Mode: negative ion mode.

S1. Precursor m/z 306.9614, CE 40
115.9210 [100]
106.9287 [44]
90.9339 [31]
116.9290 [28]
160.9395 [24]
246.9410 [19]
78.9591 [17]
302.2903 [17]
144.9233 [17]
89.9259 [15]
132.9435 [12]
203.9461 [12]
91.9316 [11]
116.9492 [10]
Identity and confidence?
Reads as inorganic or metal-containing ion. Confidence 0.80. Retention 1.1 min.

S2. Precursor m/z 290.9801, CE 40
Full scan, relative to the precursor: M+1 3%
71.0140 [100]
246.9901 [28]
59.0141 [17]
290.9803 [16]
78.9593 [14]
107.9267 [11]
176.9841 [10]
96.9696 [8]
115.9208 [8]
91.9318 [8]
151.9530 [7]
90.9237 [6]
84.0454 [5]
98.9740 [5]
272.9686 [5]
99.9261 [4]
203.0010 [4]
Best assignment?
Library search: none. No confident formula. Mass differences fit CO2 to 246.9901. Retention 1.1 min.

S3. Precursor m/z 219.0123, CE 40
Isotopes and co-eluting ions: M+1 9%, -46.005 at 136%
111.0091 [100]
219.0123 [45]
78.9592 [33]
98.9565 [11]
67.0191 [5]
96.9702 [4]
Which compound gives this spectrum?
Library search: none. No confident formula. Retention 1.2 min.

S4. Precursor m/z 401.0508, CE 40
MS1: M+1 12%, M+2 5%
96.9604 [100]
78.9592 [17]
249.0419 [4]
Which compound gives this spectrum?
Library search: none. Tentative formulas, best first: C13H22O8PS2- (75% of fragment height). Retention 1.2 min.

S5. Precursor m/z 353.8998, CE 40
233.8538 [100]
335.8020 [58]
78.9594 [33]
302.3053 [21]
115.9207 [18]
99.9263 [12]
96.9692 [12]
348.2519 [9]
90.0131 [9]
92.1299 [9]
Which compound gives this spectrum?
Reads as inorganic or metal-containing ion. Confidence 0.65. Retention 1.2 min.

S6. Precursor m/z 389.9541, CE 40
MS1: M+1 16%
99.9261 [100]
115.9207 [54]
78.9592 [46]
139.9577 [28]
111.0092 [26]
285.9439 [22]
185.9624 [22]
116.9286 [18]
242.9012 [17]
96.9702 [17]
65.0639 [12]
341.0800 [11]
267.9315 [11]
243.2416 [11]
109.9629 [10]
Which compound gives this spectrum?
Reads as inorganic or metal-containing ion. Confidence 0.80. Retention 1.2 min.

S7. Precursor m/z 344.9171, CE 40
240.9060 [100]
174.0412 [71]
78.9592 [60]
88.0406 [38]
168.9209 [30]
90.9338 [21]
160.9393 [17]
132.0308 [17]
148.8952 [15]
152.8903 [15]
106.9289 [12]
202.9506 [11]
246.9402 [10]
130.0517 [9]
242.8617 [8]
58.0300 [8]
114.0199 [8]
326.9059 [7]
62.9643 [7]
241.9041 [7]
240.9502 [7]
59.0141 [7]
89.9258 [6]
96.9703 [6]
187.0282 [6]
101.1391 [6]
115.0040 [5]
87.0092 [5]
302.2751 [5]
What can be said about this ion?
Reads as inorganic or metal-containing ion. Confidence 0.80. Retention 1.2 min.

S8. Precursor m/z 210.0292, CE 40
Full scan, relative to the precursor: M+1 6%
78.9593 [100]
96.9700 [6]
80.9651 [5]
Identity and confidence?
[M-H]- of C4H10N3O5P, probably Phosphocreatine, CN(CC(=O)O)C(=N)NP(=O)(O)O. Class: Carboxylic acids and derivatives. Confidence 0.86. Retention 1.2 min.
Assigned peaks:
  m/z 78.9593 O3P- metaphosphate
  m/z 96.9700 H2O4P- dihydrogen phosphate
Chance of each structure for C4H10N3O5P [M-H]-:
  Phosphocreatine, CN(CC(=O)O)C(=N)NP(=O)(O)O 0.86
  none of these 0.14

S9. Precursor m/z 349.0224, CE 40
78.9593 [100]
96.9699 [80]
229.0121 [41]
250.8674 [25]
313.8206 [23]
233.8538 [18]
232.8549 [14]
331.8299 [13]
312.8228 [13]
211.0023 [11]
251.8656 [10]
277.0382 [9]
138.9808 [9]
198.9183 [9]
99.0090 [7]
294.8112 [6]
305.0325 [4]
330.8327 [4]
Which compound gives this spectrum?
Reads as inorganic or metal-containing ion. Confidence 0.80. The spectrum may be mixed. Retention 1.2 min.

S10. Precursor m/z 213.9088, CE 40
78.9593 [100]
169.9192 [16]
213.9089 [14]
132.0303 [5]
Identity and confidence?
Reads as inorganic or metal-containing ion. Confidence 0.80. Retention 1.2 min.

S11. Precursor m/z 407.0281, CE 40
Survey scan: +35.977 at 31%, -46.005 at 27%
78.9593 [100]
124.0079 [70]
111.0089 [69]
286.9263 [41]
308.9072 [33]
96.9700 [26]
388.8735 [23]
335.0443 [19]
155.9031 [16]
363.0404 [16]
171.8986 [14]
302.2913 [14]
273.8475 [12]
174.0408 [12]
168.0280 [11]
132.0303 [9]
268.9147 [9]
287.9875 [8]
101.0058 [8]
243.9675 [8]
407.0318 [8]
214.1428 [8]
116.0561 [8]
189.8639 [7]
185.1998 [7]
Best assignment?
Reads as inorganic or metal-containing ion. Confidence 0.80. Retention 1.2 min.

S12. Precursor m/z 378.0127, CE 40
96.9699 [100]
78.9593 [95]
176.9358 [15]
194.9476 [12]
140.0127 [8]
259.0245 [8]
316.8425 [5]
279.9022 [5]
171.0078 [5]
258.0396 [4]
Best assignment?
Reads as inorganic or metal-containing ion. Confidence 0.80. Retention 1.2 min.

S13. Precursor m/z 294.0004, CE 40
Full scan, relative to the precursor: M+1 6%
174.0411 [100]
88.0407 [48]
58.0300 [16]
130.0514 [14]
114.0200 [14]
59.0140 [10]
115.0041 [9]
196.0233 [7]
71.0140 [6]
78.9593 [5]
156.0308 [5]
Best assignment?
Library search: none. No confident formula. Retention 1.2 min.

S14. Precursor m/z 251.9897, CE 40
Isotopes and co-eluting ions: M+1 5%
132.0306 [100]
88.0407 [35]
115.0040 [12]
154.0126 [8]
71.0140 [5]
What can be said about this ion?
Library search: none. No confident formula. Retention 1.2 min.

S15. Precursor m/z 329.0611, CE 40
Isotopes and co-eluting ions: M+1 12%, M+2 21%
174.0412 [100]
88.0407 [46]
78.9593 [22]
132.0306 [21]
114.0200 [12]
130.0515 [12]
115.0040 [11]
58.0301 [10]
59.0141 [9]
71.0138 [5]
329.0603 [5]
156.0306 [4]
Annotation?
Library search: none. No confident formula. Retention 1.2 min.

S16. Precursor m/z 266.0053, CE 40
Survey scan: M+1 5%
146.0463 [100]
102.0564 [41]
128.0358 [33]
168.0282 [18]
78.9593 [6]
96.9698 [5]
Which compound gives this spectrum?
Tentative composition C5H10NNaO8P-. Another ion of the same compound would help confirm this. Confidence 0.70. Retention 1.2 min.
Assigned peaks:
  m/z 78.9593 O3P-
  m/z 96.9698 H2O4P-
  m/z 102.0564 C4H8NO2-
  m/z 128.0358 C5H6NO3-
  m/z 146.0463 C5H8NO4-
  m/z 168.0282 C5H7NNaO4- (H3PO4 lost)

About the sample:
Sample origin: Mus musculus
Mass spectrometer: Thermo Q Exactive HF hybrid Orbitrap
Material: anterior cingulate cortex
Genotype: FMR1 knockout
Run details: chromatography: Reversed phase; Thermo Hypersil GOLD aQ (100 x 2.1mm,1.9um); sample source: Anterior Cingulate Cortex; treatment: KO
Dataset: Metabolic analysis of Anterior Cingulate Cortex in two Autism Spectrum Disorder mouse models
